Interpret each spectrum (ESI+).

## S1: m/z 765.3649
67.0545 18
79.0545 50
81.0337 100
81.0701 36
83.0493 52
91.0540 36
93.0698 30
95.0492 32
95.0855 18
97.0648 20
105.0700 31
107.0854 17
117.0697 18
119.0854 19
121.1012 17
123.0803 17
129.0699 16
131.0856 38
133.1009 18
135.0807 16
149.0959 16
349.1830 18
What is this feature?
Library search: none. No confident formula. Fragments with one fitting formula: 83.0493 C5H7O+, 81.0337 C5H5O+, 79.0545 C6H7+. Elutes at 2.8 min.

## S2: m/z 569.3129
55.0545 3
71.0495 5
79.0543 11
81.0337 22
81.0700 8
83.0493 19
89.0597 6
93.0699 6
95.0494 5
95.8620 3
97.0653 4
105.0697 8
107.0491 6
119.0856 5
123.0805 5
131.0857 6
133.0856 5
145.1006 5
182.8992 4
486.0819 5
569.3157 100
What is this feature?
Likely dodecaethylene glycol, OCCOCCOCCOCCOCCOCCOCCOCCOCCOCCOCCOCCO (C24H50O13, [M+Na]+). Another ion of the same compound would help confirm this. (p = 0.72). Elutes at 2.8 min.

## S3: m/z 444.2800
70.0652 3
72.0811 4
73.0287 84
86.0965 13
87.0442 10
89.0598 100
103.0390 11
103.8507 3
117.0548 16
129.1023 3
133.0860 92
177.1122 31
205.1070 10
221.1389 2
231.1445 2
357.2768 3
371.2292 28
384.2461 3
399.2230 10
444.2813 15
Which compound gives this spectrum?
Assigned ions: 117.0548 C5H9O3+, 89.0598 C4H9O2+, 73.0287 C3H5O2+. Best ion formula, uncertain: C19H42NO10+. (p = 0.61). Elutes at 2.8 min.

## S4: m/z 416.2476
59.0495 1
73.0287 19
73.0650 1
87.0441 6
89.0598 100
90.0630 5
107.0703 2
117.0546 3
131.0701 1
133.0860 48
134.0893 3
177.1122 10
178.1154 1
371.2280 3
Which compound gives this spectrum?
C17H38NO10+; most likely C17H34O10 as [M+NH4]+. No structure assigned. (p = 0.89). Elutes at 2.8 min.
Candidates for C17H34O10 [M+NH4]+, with the chance of each: O=COCCOCCOCCOCCOCCOCCOCCOCCO (in silico), p=0.21; not listed, p=0.79

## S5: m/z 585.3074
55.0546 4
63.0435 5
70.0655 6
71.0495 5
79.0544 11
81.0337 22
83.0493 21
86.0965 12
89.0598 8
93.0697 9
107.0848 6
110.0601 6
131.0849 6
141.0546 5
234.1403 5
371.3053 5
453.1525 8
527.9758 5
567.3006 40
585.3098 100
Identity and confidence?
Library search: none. Tentative formulas, best first: C37H42N2NaO3+, score 0.18. Fragments with one fitting formula: 86.0965 C5H12N+, 83.0493 C5H7O+, 81.0337 C5H5O+. Commonly read as 86.0965 (leucine or isoleucine immonium), though other structures fit. Elutes at 2.8 min.

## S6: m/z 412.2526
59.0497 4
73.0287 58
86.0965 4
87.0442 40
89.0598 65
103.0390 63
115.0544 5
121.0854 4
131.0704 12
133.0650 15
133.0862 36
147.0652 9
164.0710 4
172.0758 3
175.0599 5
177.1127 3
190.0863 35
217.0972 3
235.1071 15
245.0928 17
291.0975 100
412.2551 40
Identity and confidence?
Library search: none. No confident formula. Fragments with one fitting formula: 103.0390 C4H7O3+, 89.0598 C4H9O2+, 73.0287 C3H5O2+. Commonly read as 89.0598 (polyethylene glycol unit), though other structures fit. Elutes at 2.8 min.

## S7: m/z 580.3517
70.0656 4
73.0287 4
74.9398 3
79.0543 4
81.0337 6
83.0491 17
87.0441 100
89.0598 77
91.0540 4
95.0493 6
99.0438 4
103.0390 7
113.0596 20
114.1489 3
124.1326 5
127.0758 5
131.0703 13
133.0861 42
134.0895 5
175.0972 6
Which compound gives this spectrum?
Assigned ions: 113.0596 C6H9O2+, 89.0598 C4H9O2+, 87.0441 C4H7O2+, 83.0491 C5H7O+. Best ion formula, uncertain: C24H54NO14+. Class: Organooxygen compounds. (p = 0.66). Elutes at 2.8 min.
Candidates for C24H50O14 [M+NH4]+, with the chance of each: OCCOCCOCCOCCOCCOCCOCCOCCOCCOCCOCCOCCOO, p=0.20; OCCOCCOCCOCCOCCOCCOOCCOCCOCCOCCOCCOCCO, p=0.04; not listed, p=0.76

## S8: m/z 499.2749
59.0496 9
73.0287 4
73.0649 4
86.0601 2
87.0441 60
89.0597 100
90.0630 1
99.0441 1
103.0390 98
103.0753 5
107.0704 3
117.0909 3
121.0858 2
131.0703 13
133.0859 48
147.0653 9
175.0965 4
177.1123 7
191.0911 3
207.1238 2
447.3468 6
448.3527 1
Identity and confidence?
Assigned ions: 103.0390 C4H7O3+, 89.0597 C4H9O2+. C22H43O12+; most likely C22H42O12 as [M+H]+. No structure assigned. (p = 0.84). Elutes at 2.8 min.
Candidates for C22H42O12 [M+H]+, with the chance of each: O=C1COCCOCCOCCOCCOCCOCCOCCOCCOCCOCCO1 (in silico), p=0.15; CC(C)(C)OC(=O)COCCOCCOCCOCCOCCOCCOCCOCC(=O)O, p=0.07; not listed, p=0.78

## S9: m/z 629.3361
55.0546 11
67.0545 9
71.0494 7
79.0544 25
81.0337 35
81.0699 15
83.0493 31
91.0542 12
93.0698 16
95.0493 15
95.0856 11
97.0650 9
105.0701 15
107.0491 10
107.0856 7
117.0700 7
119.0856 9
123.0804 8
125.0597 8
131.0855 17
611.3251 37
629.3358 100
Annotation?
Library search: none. Tentative formulas, best first: C41H45N2O4+, score 0.32. Neutral losses: H2O to 611.3251. Fragments with one fitting formula: 83.0493 C5H7O+, 81.0337 C5H5O+, 79.0544 C6H7+. Elutes at 2.9 min.

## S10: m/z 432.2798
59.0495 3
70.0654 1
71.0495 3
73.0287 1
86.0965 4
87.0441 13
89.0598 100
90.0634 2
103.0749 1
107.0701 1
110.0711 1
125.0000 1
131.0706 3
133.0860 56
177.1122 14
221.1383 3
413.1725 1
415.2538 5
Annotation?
Peaks explained: 415.2538 C18H39O10+, 89.0598 C4H9O2+, 87.0441 C4H7O2+. Likely Nonaethylene glycol, OCCOCCOCCOCCOCCOCCOCCOCCOCCO (C18H38O10, [M+NH4]+). Class: Organooxygen compounds. (p = 0.87). Elutes at 2.9 min.
Candidates for C18H38O10 [M+NH4]+, with the chance of each: Nonaethylene glycol, OCCOCCOCCOCCOCCOCCOCCOCCOCCO, p=0.87; not listed, p=0.13

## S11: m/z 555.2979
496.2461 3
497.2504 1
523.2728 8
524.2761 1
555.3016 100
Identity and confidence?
C23H48NaO13+; most likely C23H48O13 as [M+Na]+. No structure assigned. Another ion of the same compound would help confirm this. (p = 0.82). Elutes at 2.9 min.

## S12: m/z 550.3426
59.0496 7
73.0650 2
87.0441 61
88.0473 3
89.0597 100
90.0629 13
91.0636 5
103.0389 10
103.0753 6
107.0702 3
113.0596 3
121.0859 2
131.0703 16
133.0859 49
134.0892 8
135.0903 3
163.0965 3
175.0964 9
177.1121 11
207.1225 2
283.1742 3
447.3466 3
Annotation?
Peaks explained: 131.0703 C6H11O3+, 89.0597 C4H9O2+, 87.0441 C4H7O2+. C23H52NO13+; most likely C23H48O13 as [M+NH4]+. No structure assigned. (p = 0.88). Elutes at 2.9 min.

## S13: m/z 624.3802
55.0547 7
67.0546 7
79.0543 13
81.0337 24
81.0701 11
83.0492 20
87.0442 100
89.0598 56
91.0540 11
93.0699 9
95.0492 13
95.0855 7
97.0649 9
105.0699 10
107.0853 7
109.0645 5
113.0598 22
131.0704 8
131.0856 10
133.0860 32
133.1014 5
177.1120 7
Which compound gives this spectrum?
Best ion formula, uncertain: C26H58NO15+. Another ion of the same compound would help confirm this. (p = 0.80). Elutes at 2.9 min.

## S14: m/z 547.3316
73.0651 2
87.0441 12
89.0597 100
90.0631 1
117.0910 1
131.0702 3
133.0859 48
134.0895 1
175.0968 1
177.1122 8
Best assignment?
[M+H]+ of C24H50O13; probably dodecaethylene glycol, OCCOCCOCCOCCOCCOCCOCCOCCOCCOCCOCCOCCO or a near isomer. Class: Organooxygen compounds. (p = 0.82). Elutes at 2.9 min.
Candidates for C24H50O13 [M+H]+, with the chance of each: dodecaethylene glycol, OCCOCCOCCOCCOCCOCCOCCOCCOCCOCCOCCOCCO, p=0.42; not listed, p=0.58

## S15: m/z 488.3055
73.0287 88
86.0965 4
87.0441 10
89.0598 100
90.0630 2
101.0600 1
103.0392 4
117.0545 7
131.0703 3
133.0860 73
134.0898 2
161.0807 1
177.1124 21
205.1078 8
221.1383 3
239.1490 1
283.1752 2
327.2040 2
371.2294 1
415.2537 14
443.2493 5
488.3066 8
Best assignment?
Assigned ions: 89.0598 C4H9O2+, 73.0287 C3H5O2+. C21H46NO11+; most likely C21H42O11 as [M+NH4]+. No structure assigned. (p = 0.71). Elutes at 2.9 min.
Candidates, with the chance of each: CCOC(=O)CCOCCOCCOCCOCCOCCOCCOCCOCCO as [M+NH4]+, p=0.27; OCCOCCOCCOCCOCCOCCOCCOCCOCCOCC1CO1 as [M+NH4]+, p=0.07; NCOCCOCCOCCOCCOCCOCCOCCOCCOCCOCCO as [M+H]+, p=0.03; O=CCCOCCOCCOCCOCCOCCOCCOCCOCCOCCO as [M+NH4]+ (in silico), p=0.03; not listed, p=0.60

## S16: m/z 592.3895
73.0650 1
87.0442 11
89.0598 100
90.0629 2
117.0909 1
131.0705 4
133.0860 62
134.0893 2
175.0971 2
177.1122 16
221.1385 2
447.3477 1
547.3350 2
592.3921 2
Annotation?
Fragment formulas: 89.0598 C4H9O2+, 87.0442 C4H7O2+. C26H58NO13+; most likely C26H54O13 as [M+NH4]+. No structure assigned. (p = 0.77). Elutes at 2.9 min.
Candidates for C26H54O13 [M+NH4]+, with the chance of each: CCOCCOCCOCCOCCOCCOCCOCCOCCOCCOCCOCCOCCO, p=0.43; OCCOCCOCCOCCOCCOCCCCOCCOCCOCCOCCOCCOCCO, p=0.05; not listed, p=0.52

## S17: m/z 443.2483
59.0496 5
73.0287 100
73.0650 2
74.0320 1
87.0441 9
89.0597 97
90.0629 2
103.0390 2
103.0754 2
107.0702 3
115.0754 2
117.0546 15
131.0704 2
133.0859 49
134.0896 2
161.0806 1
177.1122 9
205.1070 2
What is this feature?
Assigned ions: 89.0597 C4H9O2+, 73.0287 C3H5O2+. C19H39O11+; most likely C19H38O11 as [M+H]+. No structure assigned. (p = 0.76). Elutes at 2.9 min.
Candidates for C19H38O11 [M+H]+, with the chance of each: O=COCCOCCOCCOCCOCCOCCOCCOCCOCCO (in silico), p=0.17; O=C(O)CCOCCOCCOCCOCCOCCOCCOCCOCCO, p=0.05; not listed, p=0.78

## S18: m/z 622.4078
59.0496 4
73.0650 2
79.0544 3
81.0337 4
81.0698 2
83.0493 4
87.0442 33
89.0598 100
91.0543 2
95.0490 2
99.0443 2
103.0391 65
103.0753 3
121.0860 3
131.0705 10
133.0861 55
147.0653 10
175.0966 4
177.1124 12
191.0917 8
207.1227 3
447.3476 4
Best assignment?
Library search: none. Tentative formulas, best first: C31H61NO9P+, score 0.54. Top candidate: [M+H]+ of C31H60NO9P. If C31H61NO9P+: main product ions: 147.0653 C6H11O4+, 103.0391 C4H7O3+, 87.0442 C4H7O2+. Elutes at 3.0 min.

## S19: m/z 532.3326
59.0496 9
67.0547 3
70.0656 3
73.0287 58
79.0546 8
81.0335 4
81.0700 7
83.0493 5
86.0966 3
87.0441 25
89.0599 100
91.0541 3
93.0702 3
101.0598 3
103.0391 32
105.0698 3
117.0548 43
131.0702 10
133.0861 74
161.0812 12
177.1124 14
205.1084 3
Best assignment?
Best ion formula, uncertain: C23H50NO12+. (p = 0.59). Elutes at 3.1 min.
Candidates for C23H46O12 [M+NH4]+, with the chance of each: CCOC(=O)CCOCCOCCOCCOCCOCCOCCOCCOCCOCCO, p=0.18; OCCOCCOCCOCCOCCOCCOCCOCCOCCOCCOCC1CO1, p=0.17; O=CCCOCCOCCOCCOCCOCCOCCOCCOCCOCCOCCO (in silico), p=0.04; not listed, p=0.61

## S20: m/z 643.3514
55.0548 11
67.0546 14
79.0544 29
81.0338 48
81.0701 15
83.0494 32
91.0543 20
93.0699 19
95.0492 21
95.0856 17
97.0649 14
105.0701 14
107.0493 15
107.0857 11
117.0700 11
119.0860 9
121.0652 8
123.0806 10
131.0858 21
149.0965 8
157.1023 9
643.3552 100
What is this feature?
Best ion formula, uncertain: C27H56NaO15+. Another ion of the same compound would help confirm this. (p = 0.58). Elutes at 3.1 min.

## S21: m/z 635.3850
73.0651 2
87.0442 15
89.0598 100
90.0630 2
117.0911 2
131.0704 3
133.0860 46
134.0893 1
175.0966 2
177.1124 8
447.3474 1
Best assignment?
Assigned ions: 89.0598 C4H9O2+, 87.0442 C4H7O2+. [M+H]+ of C28H58O15; probably HO-PEG14-OH, OCCOCCOCCOCCOCCOCCOCCOCCOCCOCCOCCOCCOCCOCCO or a near isomer. Class: Organooxygen compounds. (p = 0.81). Elutes at 3.1 min.
Candidates for C28H58O15 [M+H]+, with the chance of each: HO-PEG14-OH, OCCOCCOCCOCCOCCOCCOCCOCCOCCOCCOCCOCCOCCOCCO, p=0.42; not listed, p=0.58

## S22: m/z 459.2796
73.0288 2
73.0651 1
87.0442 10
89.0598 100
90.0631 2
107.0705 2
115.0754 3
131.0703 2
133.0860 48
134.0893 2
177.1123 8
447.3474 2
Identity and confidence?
Fragments: 89.0598 C4H9O2+, 87.0442 C4H7O2+. [M+H]+ of C20H42O11; best candidate, uncertain: decaethylene glycol, OCCOCCOCCOCCOCCOCCOCCOCCOCCOCCO. (p = 0.58). Elutes at 3.1 min.
Candidates for C20H42O11 [M+H]+, with the chance of each: decaethylene glycol, OCCOCCOCCOCCOCCOCCOCCOCCOCCOCCO, p=0.58; not listed, p=0.42

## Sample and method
Organism or sample type: Homo sapiens
Instrument: Q Exactive
Material: feces
Method: C18 RP-UHPLC Q Exactive positive
Swab type: S1
Extract: 90% ethanol
Data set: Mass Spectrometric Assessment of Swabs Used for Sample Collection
